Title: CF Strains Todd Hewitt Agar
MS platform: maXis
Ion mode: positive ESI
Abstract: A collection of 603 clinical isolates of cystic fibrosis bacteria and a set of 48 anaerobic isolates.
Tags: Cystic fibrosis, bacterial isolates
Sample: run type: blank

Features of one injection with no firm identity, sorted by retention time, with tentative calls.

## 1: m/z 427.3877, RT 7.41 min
324.325 : 100% C21H42NO+ | 325.329 : 17% | 326.333 : 17% | 197.987 : 11% | 301.136 : 11% | 340.953 : 11% | 156.054 : 10% | 181.115 : 10% | 360.010 : 7% | 245.972 : 7%
Identity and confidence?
Likely formula C25H50N2O3 ([M+H]+, ion C25H51N2O3+). A better scan would help confirm this.
Structure candidates for C25H50N2O3 [M+H]+, most likely first: carboxymethyl-dimethyl-[3-(octadecanoylamino)propyl]azanium, CCCCCCCCCCCCCCCCCC(=O)NCCC[N+](C)(C)CC(=O)[O-]: 0.31 | CC(C)CCCCCCCCCCCCCCC(=O)NCCC[N+](C)(C)CC(=O)[O-]: 0.06 | none of these: 0.63

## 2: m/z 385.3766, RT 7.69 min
324.327 : 100% C21H42NO+ (C2H7NO lost) | 325.335 : 52% | 323.200 : 17% | 109.100 : 15% C8H13+ | 267.258 : 14% | 207.131 : 13% | 285.130 : 13% | 295.009 : 13% | 340.219 : 13% | 297.154 : 13%
Identity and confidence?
Likely formula C23H48N2O2 ([M+H]+, ion C23H49N2O2+). A better scan would help confirm this.
Structure candidates for C23H48N2O2 [M+H]+, most likely first: N,N-dimethyl-3-(octadecanoylamino)propan-1-amine oxide, CCCCCCCCCCCCCCCCCC(=O)NCCC[N+](C)(C)[O-]: 0.47 | CC(C)CCCCCCCCCCCCCCC(=O)NCCC[N+](C)(C)[O-]: 0.04 | none of these: 0.49

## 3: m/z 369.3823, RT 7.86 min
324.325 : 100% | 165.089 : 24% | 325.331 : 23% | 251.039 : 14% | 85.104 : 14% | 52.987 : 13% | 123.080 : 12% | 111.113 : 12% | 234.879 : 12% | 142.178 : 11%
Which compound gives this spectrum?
Ion formula probably C23H49N2O+.

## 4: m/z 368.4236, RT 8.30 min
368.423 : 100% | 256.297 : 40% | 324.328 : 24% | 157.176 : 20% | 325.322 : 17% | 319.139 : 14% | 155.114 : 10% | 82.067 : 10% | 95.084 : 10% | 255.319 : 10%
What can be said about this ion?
Ion formula probably C25H54N+.

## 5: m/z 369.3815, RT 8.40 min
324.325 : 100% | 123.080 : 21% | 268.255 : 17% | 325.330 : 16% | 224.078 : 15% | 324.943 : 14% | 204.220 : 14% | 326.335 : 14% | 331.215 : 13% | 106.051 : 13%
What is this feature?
Ion formula C23H49N2O+; adduct and structure open. A better scan would help confirm this.

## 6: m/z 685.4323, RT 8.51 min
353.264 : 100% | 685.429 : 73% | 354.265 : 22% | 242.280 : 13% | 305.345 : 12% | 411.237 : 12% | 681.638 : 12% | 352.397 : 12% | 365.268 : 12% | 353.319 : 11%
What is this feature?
Ion formula probably C42H63NaO4P+. Another ion of the same compound would help confirm this.

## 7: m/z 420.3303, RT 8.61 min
171.137 : 100% C10H19O2+ | 153.057 : 13% | 149.132 : 11% C11H17+ | 372.250 : 11% | 171.173 : 10% C11H23O+ | 120.966 : 10% | 320.194 : 10% | 149.021 : 9% | 162.089 : 9% | 168.050 : 9% C4H10NO6+
What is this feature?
Ion formula probably C22H46NO6+. Another ion of the same compound would help confirm this.

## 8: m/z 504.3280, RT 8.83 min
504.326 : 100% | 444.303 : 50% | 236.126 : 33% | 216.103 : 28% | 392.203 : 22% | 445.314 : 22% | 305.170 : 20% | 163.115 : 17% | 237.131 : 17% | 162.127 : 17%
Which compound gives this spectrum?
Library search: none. No confident formula. Losses from the precursor: C2H4O2 to 444.303. Low-mass fragments fit 162.127 C11H16N+.

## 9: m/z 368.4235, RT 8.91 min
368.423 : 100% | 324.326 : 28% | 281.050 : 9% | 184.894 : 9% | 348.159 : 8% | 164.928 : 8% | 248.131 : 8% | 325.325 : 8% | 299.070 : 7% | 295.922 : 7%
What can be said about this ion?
Ion formula probably C25H54N+. A better scan would help confirm this.

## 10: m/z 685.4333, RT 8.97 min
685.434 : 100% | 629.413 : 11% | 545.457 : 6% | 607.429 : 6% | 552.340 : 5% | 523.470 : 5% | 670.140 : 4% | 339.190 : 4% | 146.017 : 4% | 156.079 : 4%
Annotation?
Ion formula probably C42H63NaO4P+. Another ion of the same compound would help confirm this.

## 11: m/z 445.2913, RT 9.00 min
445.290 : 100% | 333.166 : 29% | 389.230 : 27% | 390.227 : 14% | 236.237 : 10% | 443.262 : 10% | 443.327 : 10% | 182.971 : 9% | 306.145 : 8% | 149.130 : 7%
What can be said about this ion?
Ion formula probably C25H42NaO5+. Another ion of the same compound would help confirm this.

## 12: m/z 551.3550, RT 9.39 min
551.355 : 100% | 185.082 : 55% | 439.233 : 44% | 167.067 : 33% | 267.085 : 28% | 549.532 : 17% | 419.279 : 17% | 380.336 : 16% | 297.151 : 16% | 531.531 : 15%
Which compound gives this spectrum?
Ion formula probably C29H52NaO8+. A better scan would help confirm this.

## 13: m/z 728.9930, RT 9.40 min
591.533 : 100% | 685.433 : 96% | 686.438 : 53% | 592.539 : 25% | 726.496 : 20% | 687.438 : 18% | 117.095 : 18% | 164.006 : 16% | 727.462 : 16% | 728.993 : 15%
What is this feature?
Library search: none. No confident formula.

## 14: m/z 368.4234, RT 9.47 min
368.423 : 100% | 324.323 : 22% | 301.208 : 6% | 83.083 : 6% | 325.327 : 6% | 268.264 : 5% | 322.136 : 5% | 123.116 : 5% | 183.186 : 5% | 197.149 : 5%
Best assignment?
Ion formula probably C25H54N+. A better scan would help confirm this.

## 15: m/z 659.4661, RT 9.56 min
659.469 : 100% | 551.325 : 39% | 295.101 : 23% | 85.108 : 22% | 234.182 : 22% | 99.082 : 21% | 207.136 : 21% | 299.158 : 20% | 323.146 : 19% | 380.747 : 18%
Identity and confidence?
Ion formula probably C34H68NaO10+. Another ion of the same compound would help confirm this.

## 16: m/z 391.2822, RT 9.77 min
149.024 : 100% C8H5O3+ | 150.027 : 14% | 389.250 : 14% | 311.300 : 9% | 341.191 : 8% | 97.083 : 7% | 279.156 : 7% C16H23O4+ | 148.863 : 7% | 152.015 : 7% | 165.053 : 7% C9H9O3+
Annotation?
Ion formula probably C24H39O4+. Likely class: Benzene and substituted derivatives.

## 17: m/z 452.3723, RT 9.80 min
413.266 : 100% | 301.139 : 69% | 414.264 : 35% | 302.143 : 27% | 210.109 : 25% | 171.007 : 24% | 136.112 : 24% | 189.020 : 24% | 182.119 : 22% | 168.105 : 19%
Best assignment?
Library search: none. No confident formula. Low-mass fragments fit 136.112 C9H14N+.

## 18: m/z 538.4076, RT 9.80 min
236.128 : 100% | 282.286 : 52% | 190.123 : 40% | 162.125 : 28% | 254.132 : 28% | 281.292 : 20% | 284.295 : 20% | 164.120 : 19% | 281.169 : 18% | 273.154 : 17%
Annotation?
Ion formula probably C31H56NO6+. A better scan would help confirm this.

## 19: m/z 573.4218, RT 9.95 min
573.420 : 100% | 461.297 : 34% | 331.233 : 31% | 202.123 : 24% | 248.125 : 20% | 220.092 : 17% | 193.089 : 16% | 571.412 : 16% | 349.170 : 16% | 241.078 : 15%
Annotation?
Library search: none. No confident formula.

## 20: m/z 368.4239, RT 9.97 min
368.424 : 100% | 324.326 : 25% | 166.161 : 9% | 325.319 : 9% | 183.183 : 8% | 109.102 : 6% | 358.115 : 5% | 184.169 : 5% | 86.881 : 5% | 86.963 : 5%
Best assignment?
Ion formula probably C25H54N+. A better scan would help confirm this.

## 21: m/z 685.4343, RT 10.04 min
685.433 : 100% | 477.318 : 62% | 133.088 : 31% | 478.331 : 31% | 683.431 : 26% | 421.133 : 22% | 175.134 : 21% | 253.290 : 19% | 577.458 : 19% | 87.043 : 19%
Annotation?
Ion formula C42H63NaO4P+; adduct and structure open. Another ion of the same compound would help confirm this.

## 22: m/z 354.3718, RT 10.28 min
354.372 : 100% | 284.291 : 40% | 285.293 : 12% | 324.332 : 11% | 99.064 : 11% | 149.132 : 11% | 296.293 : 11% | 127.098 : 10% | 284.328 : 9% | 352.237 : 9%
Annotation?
Ion formula C23H48NO+; adduct and structure open. A better scan would help confirm this.

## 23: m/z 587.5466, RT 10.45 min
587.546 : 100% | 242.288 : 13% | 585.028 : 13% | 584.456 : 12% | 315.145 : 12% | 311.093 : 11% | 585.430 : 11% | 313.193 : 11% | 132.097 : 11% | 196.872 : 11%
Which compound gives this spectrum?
Ion formula probably C36H72N2NaO2+. Another ion of the same compound would help confirm this.

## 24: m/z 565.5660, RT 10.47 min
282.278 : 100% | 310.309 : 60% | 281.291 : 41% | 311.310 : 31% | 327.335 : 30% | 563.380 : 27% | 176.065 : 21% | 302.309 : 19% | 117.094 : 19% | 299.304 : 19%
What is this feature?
Ion formula probably C36H73N2O2+. Some main peaks are unassigned, so the spectrum may be mixed.

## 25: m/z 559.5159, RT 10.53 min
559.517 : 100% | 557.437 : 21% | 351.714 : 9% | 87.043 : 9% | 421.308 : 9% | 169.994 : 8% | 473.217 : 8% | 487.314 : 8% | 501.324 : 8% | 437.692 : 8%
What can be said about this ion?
Ion formula probably C34H68N2NaO2+. Another ion of the same compound would help confirm this.

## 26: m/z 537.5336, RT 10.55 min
282.279 : 100% C18H36NO+ | 299.306 : 27% C18H39N2O+ | 283.282 : 26% | 281.291 : 26% | 284.288 : 18% | 300.312 : 13% | 282.047 : 8% | 501.485 : 7% | 245.265 : 7% | 107.967 : 7%
Identity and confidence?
Ion formula probably C34H69N2O2+.
Structure candidates for C34H68N2O2 [M+H]+, most likely first: N-[2-(hexadecanoylamino)ethyl]hexadecanamide, CCCCCCCCCCCCCCCC(=O)NCCNC(=O)CCCCCCCCCCCCCCC: 0.20 | 2-hexyl-N-[2-(2-hexyldecanoylamino)ethyl]decanamide, CCCCCCCCC(CCCCCC)C(=O)NCCNC(=O)C(CCCCCC)CCCCCCCC: 0.03 | none of these: 0.77

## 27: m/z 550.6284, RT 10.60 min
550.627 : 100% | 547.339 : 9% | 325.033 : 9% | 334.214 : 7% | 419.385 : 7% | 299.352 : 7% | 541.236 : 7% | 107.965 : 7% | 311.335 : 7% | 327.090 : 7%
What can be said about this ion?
Ion formula probably C38H80N+.

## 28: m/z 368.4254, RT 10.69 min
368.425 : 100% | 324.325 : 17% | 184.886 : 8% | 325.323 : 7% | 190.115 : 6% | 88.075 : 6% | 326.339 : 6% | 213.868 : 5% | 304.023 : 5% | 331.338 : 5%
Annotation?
Ion formula probably C25H54N+.

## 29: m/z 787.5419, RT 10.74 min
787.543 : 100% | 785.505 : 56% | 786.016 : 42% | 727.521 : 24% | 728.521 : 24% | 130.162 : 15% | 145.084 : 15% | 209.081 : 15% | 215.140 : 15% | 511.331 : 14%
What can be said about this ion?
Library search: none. No confident formula. Losses from the precursor: C2H4O2 to 727.521.

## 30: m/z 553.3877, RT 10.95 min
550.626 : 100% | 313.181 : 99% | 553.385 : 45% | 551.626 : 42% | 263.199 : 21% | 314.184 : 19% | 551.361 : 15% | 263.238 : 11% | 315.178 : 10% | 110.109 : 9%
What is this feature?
Ion formula probably C30H58NaO5S+. Some main peaks are unassigned, so the spectrum may be mixed.

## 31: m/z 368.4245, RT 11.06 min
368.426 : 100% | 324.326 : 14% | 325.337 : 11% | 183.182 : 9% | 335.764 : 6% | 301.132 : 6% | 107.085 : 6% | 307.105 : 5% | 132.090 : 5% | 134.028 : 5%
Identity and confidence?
Ion formula probably C25H54N+. A better scan would help confirm this.

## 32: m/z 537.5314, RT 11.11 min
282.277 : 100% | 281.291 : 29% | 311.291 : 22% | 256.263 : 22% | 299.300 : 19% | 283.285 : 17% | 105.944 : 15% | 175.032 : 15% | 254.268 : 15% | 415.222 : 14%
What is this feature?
Ion formula probably C34H69N2O2+. A better scan would help confirm this. Some main peaks are unassigned, so the spectrum may be mixed.

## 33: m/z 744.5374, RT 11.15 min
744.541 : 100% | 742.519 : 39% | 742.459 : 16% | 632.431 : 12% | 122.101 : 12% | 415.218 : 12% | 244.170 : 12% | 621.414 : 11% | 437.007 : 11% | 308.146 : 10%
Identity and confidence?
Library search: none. No confident formula.

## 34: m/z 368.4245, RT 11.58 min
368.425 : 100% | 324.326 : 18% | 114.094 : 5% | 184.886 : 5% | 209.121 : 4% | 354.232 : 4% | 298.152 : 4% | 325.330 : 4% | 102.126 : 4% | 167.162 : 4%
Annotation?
Ion formula probably C25H54N+. A better scan would help confirm this.
